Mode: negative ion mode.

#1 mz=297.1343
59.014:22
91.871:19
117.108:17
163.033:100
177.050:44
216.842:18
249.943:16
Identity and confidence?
The ion is C15H21O6-. A better scan would help confirm this. The spectrum may be mixed. Retention 1.0 min. Collision energy 30.

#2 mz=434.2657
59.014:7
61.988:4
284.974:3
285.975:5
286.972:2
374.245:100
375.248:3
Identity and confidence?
C23H36N3O5-; most likely C21H33N3O3 as [M+CH3COO]-. No structure assigned. Likely class: Benzene and substituted derivatives. Retention 1.0 min. Collision energy 30.
Assigned peaks: 59.014 C2H3O2-; 374.245 C21H32N3O3- (C2H4O2 lost)
Candidates for C21H33N3O3 [M+CH3COO]-, with the chance of each: CC(C)(C)C(=O)Nc1cc(NC(=O)C(C)(C)C)cc(NC(=O)C(C)(C)C)c1 0.49; N-[3,5-bis(3-methylbutanoylamino)phenyl]-3-methylbutanamide, CC(C)CC(=O)Nc1cc(NC(=O)CC(C)C)cc(NC(=O)CC(C)C)c1 0.04; not listed 0.47

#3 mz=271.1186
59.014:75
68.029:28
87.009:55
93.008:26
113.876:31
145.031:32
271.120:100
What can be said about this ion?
The ion is C13H19O6-. A better scan would help confirm this. The spectrum may be mixed. Retention 1.0 min. Collision energy 30.
Assigned peaks: 59.014 C2H3O2-; 87.009 C3H3O3- (C10H16O3 lost); 271.120 C13H19O6- (precursor)

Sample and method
Organism or sample type: Caenorhabditis elegans
Mass spectrometer: Thermo Orbitrap ID-X Tribrid
Study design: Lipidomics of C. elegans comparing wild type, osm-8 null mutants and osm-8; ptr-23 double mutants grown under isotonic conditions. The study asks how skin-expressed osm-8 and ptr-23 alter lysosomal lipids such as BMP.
Method: negative mode lipidomics, C18
Medium: NGM plates with OP50, 51 mM NaCl
Genotype: osm-8(dr170) mutant
Material: whole worms (day 1 adults)
Time: day 1 adult
Dataset: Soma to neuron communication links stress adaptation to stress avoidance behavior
